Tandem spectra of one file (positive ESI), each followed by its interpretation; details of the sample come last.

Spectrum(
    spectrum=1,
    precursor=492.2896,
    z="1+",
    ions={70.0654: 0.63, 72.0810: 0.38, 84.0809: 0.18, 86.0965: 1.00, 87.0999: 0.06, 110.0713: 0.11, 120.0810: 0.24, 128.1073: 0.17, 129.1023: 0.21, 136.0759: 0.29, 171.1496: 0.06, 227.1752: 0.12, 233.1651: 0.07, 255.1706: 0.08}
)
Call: Fragments with one fitting formula: 171.1496 C9H19N2O+, 136.0759 C8H10NO+, 129.1023 C6H13N2O+, 128.1073 C7H14NO+, 120.0810 C8H10N+, 110.0713 C5H8N3+, 86.0965 C5H12N+, 84.0809 C5H10N+, 72.0810 C4H10N+, 70.0654 C4H8N+. Formula candidates: C26H42N3O4S+ (94% of fragment height). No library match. RT 2.8 min.

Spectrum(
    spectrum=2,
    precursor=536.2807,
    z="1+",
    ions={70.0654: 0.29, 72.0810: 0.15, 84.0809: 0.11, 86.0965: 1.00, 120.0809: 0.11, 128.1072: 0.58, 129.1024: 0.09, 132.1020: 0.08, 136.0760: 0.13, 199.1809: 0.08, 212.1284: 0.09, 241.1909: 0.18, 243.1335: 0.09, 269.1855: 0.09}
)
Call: Fragments with one fitting formula: 136.0760 C8H10NO+, 132.1020 C6H14NO2+, 129.1024 C6H13N2O+, 128.1072 C7H14NO+, 120.0809 C8H10N+, 86.0965 C5H12N+, 84.0809 C5H10N+, 72.0810 C4H10N+, 70.0654 C4H8N+. Formula candidates: C23H42N3O11+ (100% of fragment height). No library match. RT 2.8 min.

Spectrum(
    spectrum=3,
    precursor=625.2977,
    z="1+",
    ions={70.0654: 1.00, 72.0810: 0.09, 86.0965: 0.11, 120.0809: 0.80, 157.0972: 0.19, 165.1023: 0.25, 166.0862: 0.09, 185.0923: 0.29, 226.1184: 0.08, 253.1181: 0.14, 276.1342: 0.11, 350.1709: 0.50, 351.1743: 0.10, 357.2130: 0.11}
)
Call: Tentatively NC(=O)CCC(NC(=O)C(N)Cc1ccccc1)C(=O)N1CCCC1C(=O)NC(CO)C(=O)NC(Cc1ccccc1)C(=O)O or a related isomer (C31H40N6O8, [M+H]+). Likely class: Carboxylic acids and derivatives. RT 2.8 min.
Fragment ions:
m/z 70.0654 C4H8N+
m/z 72.0810 C4H10N+
m/z 86.0965 C5H12N+
m/z 120.0809 C8H10N+
m/z 157.0972 C7H13N2O2+
m/z 165.1023 C9H13N2O+
m/z 166.0862 C9H12NO2+
m/z 185.0923 C8H13N2O3+
m/z 226.1184 C10H16N3O3+
m/z 253.1181 C12H17N2O4+
m/z 276.1342 C14H18N3O3+
m/z 350.1709 C17H24N3O5+
m/z 357.2130 C16H29N4O5+
Structure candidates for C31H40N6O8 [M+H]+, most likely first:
NC(=O)CCC(NC(=O)C(N)Cc1ccccc1)C(=O)N1CCCC1C(=O)NC(CO)C(=O)NC(Cc1ccccc1)C(=O)O: 61%
something else: 39%

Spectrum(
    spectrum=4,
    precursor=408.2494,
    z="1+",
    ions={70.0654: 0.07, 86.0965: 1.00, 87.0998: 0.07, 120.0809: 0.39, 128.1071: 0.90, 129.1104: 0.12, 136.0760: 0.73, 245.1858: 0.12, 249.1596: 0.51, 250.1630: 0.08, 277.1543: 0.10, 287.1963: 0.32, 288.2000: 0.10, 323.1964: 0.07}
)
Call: Tentatively Tyr-Leu-Ile, CCC(C)C(NC(=O)C(CC(C)C)NC(=O)C(N)Cc1ccc(O)cc1)C(=O)O or a related isomer (C21H33N3O5, [M+H]+). RT 2.8 min.
Fragment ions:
m/z 70.0654 C4H8N+
m/z 86.0965 C5H12N+
m/z 120.0809 C8H10N+
m/z 128.1071 C7H14NO+
m/z 136.0760 C8H10NO+
m/z 245.1858 C12H25N2O3+
m/z 249.1596 C14H21N2O2+
m/z 277.1543 C15H21N2O3+
m/z 287.1963 C14H27N2O4+
m/z 323.1964 C17H27N2O4+ loss of C4H7NO

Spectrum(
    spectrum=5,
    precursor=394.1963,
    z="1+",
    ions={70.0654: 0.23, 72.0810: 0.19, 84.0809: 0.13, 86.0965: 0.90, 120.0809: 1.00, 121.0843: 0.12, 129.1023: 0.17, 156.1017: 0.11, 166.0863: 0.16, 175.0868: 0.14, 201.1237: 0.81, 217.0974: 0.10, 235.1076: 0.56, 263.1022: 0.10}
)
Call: Ion C19H28N3O6+, likely [M+H]+ of C19H27N3O6; structure open. Likely class: Polypeptides. RT 2.8 min.
Fragment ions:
m/z 70.0654 C4H8N+
m/z 72.0810 C4H10N+
m/z 84.0809 C5H10N+
m/z 86.0965 C5H12N+
m/z 120.0809 C8H10N+
m/z 129.1023 C6H13N2O+
m/z 156.1017 C8H14NO2+
m/z 166.0863 C9H12NO2+
m/z 175.0868 C10H11N2O+
m/z 201.1237 C9H17N2O3+
m/z 217.0974 C12H13N2O2+
m/z 235.1076 C12H15N2O3+
m/z 263.1022 C13H15N2O4+
Structure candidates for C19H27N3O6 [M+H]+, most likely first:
Asp-Phe-Ile, CCC(C)C(NC(=O)C(Cc1ccccc1)NC(=O)C(N)CC(=O)O)C(=O)O: 17%
Asp-Ile-Phe, CCC(C)C(NC(=O)C(N)CC(=O)O)C(=O)NC(Cc1ccccc1)C(=O)O: 4%
something else: 79%

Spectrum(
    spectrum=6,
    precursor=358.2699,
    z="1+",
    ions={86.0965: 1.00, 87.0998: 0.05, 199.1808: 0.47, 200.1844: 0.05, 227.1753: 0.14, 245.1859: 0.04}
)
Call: Ion C18H36N3O4+, likely [M+H]+ of C18H35N3O4; structure open. RT 2.8 min.
Fragment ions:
m/z 86.0965 C5H12N+
m/z 199.1808 C11H23N2O+
m/z 227.1753 C12H23N2O2+
m/z 245.1859 C12H25N2O3+
Structure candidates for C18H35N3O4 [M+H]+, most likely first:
Leu-leu-leu, CC(C)CC(N)C(=O)NC(CC(C)C)C(=O)NC(CC(C)C)C(=O)O: 15%
Ile-Ile-Ile, CCC(C)C(N)C(=O)NC(C(=O)NC(C(=O)O)C(C)CC)C(C)CC: 4%
something else: 81%

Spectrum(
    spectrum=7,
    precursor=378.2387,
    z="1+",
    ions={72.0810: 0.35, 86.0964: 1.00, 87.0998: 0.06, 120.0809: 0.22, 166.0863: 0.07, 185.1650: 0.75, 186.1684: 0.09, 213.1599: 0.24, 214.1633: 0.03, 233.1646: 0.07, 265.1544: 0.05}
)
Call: Tentatively Val-Ile-Phe, CCC(C)C(NC(=O)C(N)C(C)C)C(=O)NC(Cc1ccccc1)C(=O)O or a related isomer (C20H31N3O4, [M+H]+). Likely class: Polypeptides. RT 2.8 min.
Fragment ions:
m/z 72.0810 C4H10N+
m/z 86.0964 C5H12N+
m/z 120.0809 C8H10N+
m/z 166.0863 C9H12NO2+
m/z 185.1650 C10H21N2O+
m/z 213.1599 C11H21N2O2+
m/z 233.1646 C14H21N2O+
m/z 265.1544 C14H21N2O3+
Structure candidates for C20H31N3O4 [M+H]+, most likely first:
Val-Leu-Phe, CC(C)CC(NC(=O)C(N)C(C)C)C(=O)NC(Cc1ccccc1)C(=O)O: 19%
Val-Ile-Phe, CCC(C)C(NC(=O)C(N)C(C)C)C(=O)NC(Cc1ccccc1)C(=O)O: 8%
something else: 73%

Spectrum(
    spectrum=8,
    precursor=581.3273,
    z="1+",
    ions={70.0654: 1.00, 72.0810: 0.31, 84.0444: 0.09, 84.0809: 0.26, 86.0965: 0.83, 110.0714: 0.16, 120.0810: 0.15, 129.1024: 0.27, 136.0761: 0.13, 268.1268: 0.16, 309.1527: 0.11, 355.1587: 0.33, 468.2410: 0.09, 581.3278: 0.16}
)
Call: Ion C25H46N6NaO8+, likely [M+Na]+ of C25H46N6O8; structure open. This ion alone may not settle the call. RT 2.8 min.
Fragment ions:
m/z 70.0654 C4H8N+
m/z 72.0810 C4H10N+
m/z 84.0444 C4H6NO+
m/z 84.0809 C5H10N+
m/z 86.0965 C5H12N+
m/z 110.0714 C5H8N3+
m/z 120.0810 C8H10N+
m/z 129.1024 C6H13N2O+
m/z 136.0761 C8H10NO+
m/z 268.1268 C10H19N3NaO4+
m/z 581.3278 C25H46N6NaO8+ (precursor)

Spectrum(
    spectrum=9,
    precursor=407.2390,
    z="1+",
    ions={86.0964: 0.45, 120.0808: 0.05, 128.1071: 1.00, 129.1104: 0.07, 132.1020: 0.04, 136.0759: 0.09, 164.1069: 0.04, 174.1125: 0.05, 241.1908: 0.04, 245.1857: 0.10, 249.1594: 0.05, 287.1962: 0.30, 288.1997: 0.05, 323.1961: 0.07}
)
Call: Formula candidates: C18H35N2O8+ (85% of fragment height). Under C18H35N2O8+: fragments: 323.1961 C17H27N2O4+, 287.1962 C14H27N2O4+, 245.1857 C12H25N2O3+, 241.1908 C13H25N2O2+, 174.1125 C8H16NO3+, 136.0759 C8H10NO+, 128.1071 C7H14NO+, 120.0808 C8H10N+, 86.0964 C5H12N+. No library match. RT 2.8 min.

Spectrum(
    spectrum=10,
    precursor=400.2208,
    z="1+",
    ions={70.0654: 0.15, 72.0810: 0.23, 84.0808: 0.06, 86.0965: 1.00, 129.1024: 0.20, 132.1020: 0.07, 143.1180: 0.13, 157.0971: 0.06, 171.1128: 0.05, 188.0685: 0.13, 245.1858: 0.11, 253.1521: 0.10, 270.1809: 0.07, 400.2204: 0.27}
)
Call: Ion C20H31N3NaO4+, likely [M+Na]+ of C20H31N3O4; structure open. This scan alone may not settle the call. RT 2.8 min.
Fragment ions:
m/z 70.0654 C4H8N+
m/z 72.0810 C4H10N+
m/z 84.0808 C5H10N+
m/z 86.0965 C5H12N+
m/z 129.1024 C6H13N2O+
m/z 132.1020 C6H14NO2+
m/z 143.1180 C7H15N2O+
m/z 157.0971 C7H13N2O2+
m/z 171.1128 C8H15N2O2+
m/z 188.0685 C9H11NNaO2+
m/z 245.1858 C12H25N2O3+
m/z 253.1521 C11H22N2NaO3+
m/z 270.1809 C13H24N3O3+
m/z 400.2204 C20H31N3NaO4+ (precursor)

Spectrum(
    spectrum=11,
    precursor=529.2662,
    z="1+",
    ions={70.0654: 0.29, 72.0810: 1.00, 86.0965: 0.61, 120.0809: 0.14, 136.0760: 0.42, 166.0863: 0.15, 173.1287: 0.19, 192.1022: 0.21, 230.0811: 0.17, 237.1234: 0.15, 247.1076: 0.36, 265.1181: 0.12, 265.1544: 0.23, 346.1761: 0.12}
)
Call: Tentative composition C27H37N4O7+. This spectrum alone may not be enough to confirm it. RT 2.8 min.
Fragment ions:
m/z 70.0654 C4H8N+
m/z 72.0810 C4H10N+
m/z 86.0965 C5H12N+
m/z 120.0809 C8H10N+
m/z 136.0760 C8H10NO+
m/z 166.0863 C9H12NO2+
m/z 173.1287 C8H17N2O2+
m/z 192.1022 C11H14NO2+
m/z 230.0811 C13H12NO3+
m/z 237.1234 C12H17N2O3+
m/z 247.1076 C13H15N2O3+
m/z 265.1181 C13H17N2O4+
m/z 265.1544 C14H21N2O3+
m/z 346.1761 C18H24N3O4+

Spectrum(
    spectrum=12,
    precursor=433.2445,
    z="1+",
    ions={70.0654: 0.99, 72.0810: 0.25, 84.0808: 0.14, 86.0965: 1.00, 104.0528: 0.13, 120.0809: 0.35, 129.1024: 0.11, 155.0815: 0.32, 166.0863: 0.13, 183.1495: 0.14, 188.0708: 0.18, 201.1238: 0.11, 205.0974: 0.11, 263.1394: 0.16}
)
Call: Tentative composition C22H33N4O5+. RT 2.8 min.
Fragment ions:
m/z 70.0654 C4H8N+
m/z 72.0810 C4H10N+
m/z 84.0808 C5H10N+
m/z 86.0965 C5H12N+
m/z 120.0809 C8H10N+
m/z 129.1024 C6H13N2O+
m/z 155.0815 C7H11N2O2+
m/z 166.0863 C9H12NO2+
m/z 183.1495 C10H19N2O+
m/z 188.0708 C11H10NO2+
m/z 201.1238 C9H17N2O3+
m/z 205.0974 C11H13N2O2+
m/z 263.1394 C14H19N2O3+

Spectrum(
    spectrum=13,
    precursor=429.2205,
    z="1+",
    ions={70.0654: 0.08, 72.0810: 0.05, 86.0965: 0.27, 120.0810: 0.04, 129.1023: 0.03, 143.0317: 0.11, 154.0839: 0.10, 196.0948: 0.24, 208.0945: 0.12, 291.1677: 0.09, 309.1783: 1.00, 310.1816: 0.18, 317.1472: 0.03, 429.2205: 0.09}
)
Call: Fragments with one fitting formula: 86.0965 C5H12N+, 72.0810 C4H10N+, 70.0654 C4H8N+. Formula: undetermined. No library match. RT 2.8 min.

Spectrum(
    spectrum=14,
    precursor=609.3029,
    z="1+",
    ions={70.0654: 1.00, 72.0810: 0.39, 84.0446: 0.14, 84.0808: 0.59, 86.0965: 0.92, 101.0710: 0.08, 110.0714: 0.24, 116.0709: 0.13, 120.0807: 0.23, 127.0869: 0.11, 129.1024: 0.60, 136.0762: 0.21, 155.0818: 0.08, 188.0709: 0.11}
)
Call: Ion C29H42N6NaO7+, likely [M+Na]+ of C29H42N6O7; structure open. Likely class: Polypeptides. This ion alone may not settle the call. RT 2.9 min.
Fragment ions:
m/z 70.0654 C4H8N+
m/z 72.0810 C4H10N+
m/z 84.0446 C4H6NO+
m/z 84.0808 C5H10N+
m/z 86.0965 C5H12N+
m/z 101.0710 C4H9N2O+
m/z 110.0714 C5H8N3+
m/z 116.0709 C5H10NO2+
m/z 120.0807 C8H10N+
m/z 127.0869 C6H11N2O+
m/z 129.1024 C6H13N2O+
m/z 136.0762 C8H10NO+
m/z 155.0818 C7H11N2O2+
m/z 188.0709 C11H10NO2+

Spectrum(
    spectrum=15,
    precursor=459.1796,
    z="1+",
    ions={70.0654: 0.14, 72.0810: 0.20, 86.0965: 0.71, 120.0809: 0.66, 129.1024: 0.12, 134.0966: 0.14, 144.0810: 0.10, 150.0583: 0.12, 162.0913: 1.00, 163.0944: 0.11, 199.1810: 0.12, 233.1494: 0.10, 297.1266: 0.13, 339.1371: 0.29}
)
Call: Precursor loses C6H10O5 to 297.1266. Fragments with one fitting formula: 144.0810 C10H10N+, 134.0966 C9H12N+, 129.1024 C6H13N2O+, 120.0809 C8H10N+, 86.0965 C5H12N+, 72.0810 C4H10N+, 70.0654 C4H8N+. Formula candidates: C20H31N2O8S+ (93% of fragment height). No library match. RT 2.9 min.

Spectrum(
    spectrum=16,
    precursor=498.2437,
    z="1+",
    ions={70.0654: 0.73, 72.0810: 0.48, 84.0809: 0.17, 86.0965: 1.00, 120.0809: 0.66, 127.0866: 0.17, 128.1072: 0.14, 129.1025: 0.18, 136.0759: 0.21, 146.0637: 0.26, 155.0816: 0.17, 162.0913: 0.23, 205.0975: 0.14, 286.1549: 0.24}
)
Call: Tentative composition C23H36N3O9+. This scan alone may not settle the call. RT 2.9 min.
Fragment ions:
m/z 70.0654 C4H8N+
m/z 72.0810 C4H10N+
m/z 84.0809 C5H10N+
m/z 86.0965 C5H12N+
m/z 120.0809 C8H10N+
m/z 127.0866 C6H11N2O+
m/z 128.1072 C7H14NO+
m/z 129.1025 C6H13N2O+
m/z 136.0759 C8H10NO+
m/z 155.0816 C7H11N2O2+
m/z 162.0913 C10H12NO+
m/z 205.0975 C11H13N2O2+
m/z 286.1549 C16H20N3O2+

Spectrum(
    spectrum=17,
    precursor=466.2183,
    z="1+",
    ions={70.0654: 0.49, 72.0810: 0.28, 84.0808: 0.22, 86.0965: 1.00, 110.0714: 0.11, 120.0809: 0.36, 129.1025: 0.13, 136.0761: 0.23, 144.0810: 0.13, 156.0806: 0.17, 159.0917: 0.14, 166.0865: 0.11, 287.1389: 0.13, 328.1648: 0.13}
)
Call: Tentative composition C22H32N3O8+. This spectrum alone may not be enough to confirm it. RT 2.9 min.
Fragment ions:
m/z 70.0654 C4H8N+
m/z 72.0810 C4H10N+
m/z 84.0808 C5H10N+
m/z 86.0965 C5H12N+
m/z 110.0714 C5H8N3+
m/z 120.0809 C8H10N+
m/z 129.1025 C6H13N2O+
m/z 136.0761 C8H10NO+
m/z 144.0810 C10H10N+
m/z 156.0806 C11H10N+
m/z 159.0917 C10H11N2+
m/z 166.0865 C9H12NO2+
m/z 287.1389 C16H19N2O3+
m/z 328.1648 C18H22N3O3+

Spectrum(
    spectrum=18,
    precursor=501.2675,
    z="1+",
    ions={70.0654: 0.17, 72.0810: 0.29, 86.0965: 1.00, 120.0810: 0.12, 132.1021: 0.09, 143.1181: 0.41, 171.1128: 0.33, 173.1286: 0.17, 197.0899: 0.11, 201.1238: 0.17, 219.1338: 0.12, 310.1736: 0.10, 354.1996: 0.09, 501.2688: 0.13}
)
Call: Ion C24H38N4NaO6+, likely [M+Na]+ of C24H38N4O6; structure open. This ion alone may not settle the call. RT 2.9 min.
Fragment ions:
m/z 70.0654 C4H8N+
m/z 72.0810 C4H10N+
m/z 86.0965 C5H12N+
m/z 120.0810 C8H10N+
m/z 132.1021 C6H14NO2+
m/z 143.1181 C7H15N2O+
m/z 171.1128 C8H15N2O2+
m/z 173.1286 C8H17N2O2+
m/z 197.0899 C7H14N2NaO3+
m/z 201.1238 C9H17N2O3+
m/z 219.1338 C9H19N2O4+
m/z 310.1736 C13H25N3NaO4+
m/z 354.1996 C15H29N3NaO5+
m/z 501.2688 C24H38N4NaO6+ (precursor)

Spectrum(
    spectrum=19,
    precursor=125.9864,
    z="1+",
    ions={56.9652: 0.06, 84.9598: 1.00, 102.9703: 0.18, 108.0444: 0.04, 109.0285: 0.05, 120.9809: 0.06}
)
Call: Likely calcium adduct ion: CaC3H4NO2+. RT 2.9 min.

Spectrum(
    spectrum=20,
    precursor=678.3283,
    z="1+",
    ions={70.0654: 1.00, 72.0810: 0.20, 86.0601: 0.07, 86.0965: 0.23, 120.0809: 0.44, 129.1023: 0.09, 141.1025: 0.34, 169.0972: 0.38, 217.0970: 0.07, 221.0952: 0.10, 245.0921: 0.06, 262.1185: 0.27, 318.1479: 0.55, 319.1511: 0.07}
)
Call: Tentative composition C31H48N7O8S+. RT 2.9 min.
Fragment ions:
m/z 70.0654 C4H8N+
m/z 72.0810 C4H10N+
m/z 86.0601 C4H8NO+
m/z 86.0965 C5H12N+
m/z 120.0809 C8H10N+
m/z 129.1023 C6H13N2O+
m/z 141.1025 C7H13N2O+
m/z 169.0972 C8H13N2O2+
m/z 217.0970 C12H13N2O2+
m/z 221.0952 C8H17N2O3S+
m/z 262.1185 C13H16N3O3+

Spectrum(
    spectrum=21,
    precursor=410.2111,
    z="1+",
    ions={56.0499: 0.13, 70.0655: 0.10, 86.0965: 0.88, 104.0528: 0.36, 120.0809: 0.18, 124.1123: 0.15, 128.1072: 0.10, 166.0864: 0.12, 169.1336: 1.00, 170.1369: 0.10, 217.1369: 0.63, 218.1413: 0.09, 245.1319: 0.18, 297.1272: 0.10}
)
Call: Tentatively Ile-Met-Phe, CCC(C)C(N)C(=O)NC(CCSC)C(=O)NC(Cc1ccccc1)C(=O)O or a related isomer (C20H31N3O4S, [M+H]+). Likely class: Polypeptides. RT 2.9 min.
Fragment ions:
m/z 56.0499 C3H6N+
m/z 70.0655 C4H8N+
m/z 86.0965 C5H12N+
m/z 104.0528 C4H10NS+
m/z 120.0809 C8H10N+
m/z 124.1123 C8H14N+
m/z 128.1072 C7H14NO+
m/z 166.0864 C9H12NO2+
m/z 169.1336 C9H17N2O+
m/z 217.1369 C10H21N2OS+
m/z 297.1272 C14H21N2O3S+
Structure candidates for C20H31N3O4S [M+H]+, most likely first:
Ile-Met-Phe, CCC(C)C(N)C(=O)NC(CCSC)C(=O)NC(Cc1ccccc1)C(=O)O: 13%
Leu-Met-Phe, CSCCC(NC(=O)C(N)CC(C)C)C(=O)NC(Cc1ccccc1)C(=O)O: 7%
something else: 80%

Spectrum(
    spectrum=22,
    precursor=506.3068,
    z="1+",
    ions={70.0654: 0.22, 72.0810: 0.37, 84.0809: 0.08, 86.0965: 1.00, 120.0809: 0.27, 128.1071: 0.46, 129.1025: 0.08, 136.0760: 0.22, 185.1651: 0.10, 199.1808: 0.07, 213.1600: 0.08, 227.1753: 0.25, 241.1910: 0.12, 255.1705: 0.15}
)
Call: Fragments with one fitting formula: 136.0760 C8H10NO+, 129.1025 C6H13N2O+, 128.1071 C7H14NO+, 120.0809 C8H10N+, 86.0965 C5H12N+, 84.0809 C5H10N+, 72.0810 C4H10N+, 70.0654 C4H8N+. Formula: undetermined. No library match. RT 3.0 min.

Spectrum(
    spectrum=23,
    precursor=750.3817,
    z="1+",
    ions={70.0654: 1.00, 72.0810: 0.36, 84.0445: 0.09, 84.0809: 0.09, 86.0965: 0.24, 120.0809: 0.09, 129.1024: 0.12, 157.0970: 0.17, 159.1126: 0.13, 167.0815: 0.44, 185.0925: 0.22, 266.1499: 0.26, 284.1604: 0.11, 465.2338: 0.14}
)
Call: Ion C38H52N7O9+, likely [M+H]+ of C38H51N7O9; structure open. RT 3.0 min.
Fragment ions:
m/z 70.0654 C4H8N+
m/z 72.0810 C4H10N+
m/z 84.0445 C4H6NO+
m/z 84.0809 C5H10N+
m/z 86.0965 C5H12N+
m/z 120.0809 C8H10N+
m/z 129.1024 C6H13N2O+
m/z 157.0970 C7H13N2O2+
m/z 159.1126 C7H15N2O2+
m/z 167.0815 C8H11N2O2+
m/z 185.0925 C8H13N2O3+
m/z 266.1499 C13H20N3O3+
m/z 284.1604 C13H22N3O4+
m/z 465.2338 C22H33N4O7+
Structure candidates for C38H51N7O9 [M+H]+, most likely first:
CC(C)C(N)C(=O)NC(Cc1c[nH]c2ccccc12)C(=O)N1CCCC1C(=O)NC(CO)C(=O)NC(C(=O)NC(Cc1ccc(O)cc1)C(=O)O)C(C)C (in silico): 11%
CC(C)C(NC(=O)C(CO)NC(=O)C1CCCN1C(=O)C(NC(=O)C(N)Cc1c[nH]c2ccccc12)C(C)C)C(=O)NC(Cc1ccc(O)cc1)C(=O)O: 4%
something else: 85%

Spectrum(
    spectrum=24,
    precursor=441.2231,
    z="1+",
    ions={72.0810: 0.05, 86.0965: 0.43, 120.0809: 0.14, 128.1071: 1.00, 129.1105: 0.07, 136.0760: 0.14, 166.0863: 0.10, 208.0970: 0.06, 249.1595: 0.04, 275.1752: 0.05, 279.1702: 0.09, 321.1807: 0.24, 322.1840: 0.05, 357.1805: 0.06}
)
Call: Ion C21H33N2O8+, likely [M+H]+ of C21H32N2O8; structure open. Likely class: Carboxylic acids and derivatives. RT 3.0 min.
Fragment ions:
m/z 72.0810 C4H10N+
m/z 86.0965 C5H12N+
m/z 120.0809 C8H10N+
m/z 128.1071 C7H14NO+
m/z 136.0760 C8H10NO+
m/z 166.0863 C9H12NO2+
m/z 208.0970 C11H14NO3+
m/z 249.1595 C14H21N2O2+
m/z 275.1752 C16H23N2O2+
m/z 279.1702 C15H23N2O3+
m/z 321.1807 C17H25N2O4+
m/z 357.1805 C20H25N2O4+ loss of CH8O4
Structure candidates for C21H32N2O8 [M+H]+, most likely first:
CC(C)CC(NC1OC(CO)C(O)C(O)C1O)C(=O)NC(Cc1ccccc1)C(=O)O (in silico): 11%
something else: 89%

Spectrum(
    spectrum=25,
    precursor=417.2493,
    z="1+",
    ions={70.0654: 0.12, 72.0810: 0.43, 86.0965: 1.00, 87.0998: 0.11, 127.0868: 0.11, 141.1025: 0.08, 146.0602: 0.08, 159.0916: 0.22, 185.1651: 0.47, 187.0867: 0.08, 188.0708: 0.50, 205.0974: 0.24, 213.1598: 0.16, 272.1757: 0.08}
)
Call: Tentatively CC(C)CC(NC(=O)C(N)C(C)C)C(=O)NC(Cc1c[nH]c2ccccc12)C(=O)O or a related isomer (C22H32N4O4, [M+H]+). Likely class: Polypeptides. RT 3.0 min.
Fragment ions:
m/z 70.0654 C4H8N+
m/z 72.0810 C4H10N+
m/z 86.0965 C5H12N+
m/z 127.0868 C6H11N2O+
m/z 141.1025 C7H13N2O+
m/z 146.0602 C9H8NO+
m/z 159.0916 C10H11N2+
m/z 185.1651 C10H21N2O+
m/z 187.0867 C11H11N2O+
m/z 188.0708 C11H10NO2+
m/z 205.0974 C11H13N2O2+
m/z 213.1598 C11H21N2O2+
m/z 272.1757 C16H22N3O+
Structure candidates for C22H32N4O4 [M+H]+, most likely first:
CC(C)CC(NC(=O)C(N)C(C)C)C(=O)NC(Cc1c[nH]c2ccccc12)C(=O)O: 14%
CCC(C)C(NC(=O)C(N)C(C)C)C(=O)NC(Cc1c[nH]c2ccccc12)C(=O)O: 5%
something else: 81%

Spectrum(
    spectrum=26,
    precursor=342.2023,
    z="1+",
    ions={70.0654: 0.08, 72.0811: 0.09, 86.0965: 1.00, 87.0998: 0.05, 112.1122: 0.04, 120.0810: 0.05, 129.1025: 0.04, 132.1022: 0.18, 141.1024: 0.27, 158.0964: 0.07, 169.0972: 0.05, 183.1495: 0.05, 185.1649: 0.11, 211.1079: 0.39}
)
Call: Tentative composition C16H28N3O5+. RT 3.0 min.
Fragment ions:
m/z 70.0654 C4H8N+
m/z 72.0811 C4H10N+
m/z 86.0965 C5H12N+
m/z 120.0810 C8H10N+
m/z 132.1022 C6H14NO2+
m/z 141.1024 C7H13N2O+
m/z 158.0964 C11H12N+
m/z 169.0972 C8H13N2O2+
m/z 183.1495 C10H19N2O+
m/z 185.1649 C10H21N2O+
m/z 211.1079 C10H15N2O3+

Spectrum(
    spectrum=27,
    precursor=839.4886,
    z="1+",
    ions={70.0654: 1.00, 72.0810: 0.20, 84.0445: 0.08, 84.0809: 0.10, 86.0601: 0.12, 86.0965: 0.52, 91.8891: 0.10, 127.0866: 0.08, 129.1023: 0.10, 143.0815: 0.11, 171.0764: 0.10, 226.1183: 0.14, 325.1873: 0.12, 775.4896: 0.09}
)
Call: Fragments with one fitting formula: 171.0764 C7H11N2O3+, 143.0815 C6H11N2O2+, 129.1023 C6H13N2O+, 127.0866 C6H11N2O+, 86.0965 C5H12N+, 86.0601 C4H8NO+, 84.0809 C5H10N+, 84.0445 C4H6NO+, 72.0810 C4H10N+, 70.0654 C4H8N+. Formula: undetermined. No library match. RT 3.0 min.

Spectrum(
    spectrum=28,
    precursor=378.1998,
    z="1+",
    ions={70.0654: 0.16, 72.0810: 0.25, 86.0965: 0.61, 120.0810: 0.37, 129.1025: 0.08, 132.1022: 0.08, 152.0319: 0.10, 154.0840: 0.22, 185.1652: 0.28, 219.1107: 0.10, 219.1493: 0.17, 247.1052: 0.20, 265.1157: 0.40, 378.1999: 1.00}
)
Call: Ion C17H29N3NaO5+, likely [M+Na]+ of C17H29N3O5; structure open. RT 3.0 min.
Fragment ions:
m/z 70.0654 C4H8N+
m/z 72.0810 C4H10N+
m/z 86.0965 C5H12N+
m/z 120.0810 C8H10N+
m/z 129.1025 C6H13N2O+
m/z 132.1022 C6H14NO2+
m/z 152.0319 C5H7NNaO3+
m/z 154.0840 C6H13NNaO2+
m/z 185.1652 C10H21N2O+
m/z 219.1107 C10H16N2NaO2+
m/z 219.1493 C13H19N2O+
m/z 247.1052 C11H16N2NaO3+
m/z 265.1157 C11H18N2NaO4+
m/z 378.1999 C17H29N3NaO5+ (precursor)

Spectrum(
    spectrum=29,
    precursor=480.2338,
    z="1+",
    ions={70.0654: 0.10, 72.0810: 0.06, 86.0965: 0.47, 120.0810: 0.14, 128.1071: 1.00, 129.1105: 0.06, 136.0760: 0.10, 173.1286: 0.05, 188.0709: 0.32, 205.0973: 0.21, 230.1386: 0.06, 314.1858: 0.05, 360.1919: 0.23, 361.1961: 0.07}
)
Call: Ion C23H34N3O8+, likely [M+H]+ of C23H33N3O8; structure open. RT 3.0 min.
Fragment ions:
m/z 70.0654 C4H8N+
m/z 72.0810 C4H10N+
m/z 86.0965 C5H12N+
m/z 120.0810 C8H10N+
m/z 128.1071 C7H14NO+
m/z 136.0760 C8H10NO+
m/z 173.1286 C8H17N2O2+
m/z 188.0709 C11H10NO2+
m/z 205.0973 C11H13N2O2+
m/z 230.1386 C11H20NO4+
m/z 314.1858 C18H24N3O2+
m/z 360.1919 C19H26N3O4+

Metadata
Species: Clostridium ramosum
Acquired on: Q Exactive
Preparation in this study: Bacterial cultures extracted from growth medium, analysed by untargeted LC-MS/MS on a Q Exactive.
Time: 0 h
Treatment: no bile acids (control)
Strain: Thomasclavelia ramosa AO31
Material: bacterial culture
Dataset: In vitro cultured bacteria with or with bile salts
Tags: Bile acids, Mono-culture
Accession: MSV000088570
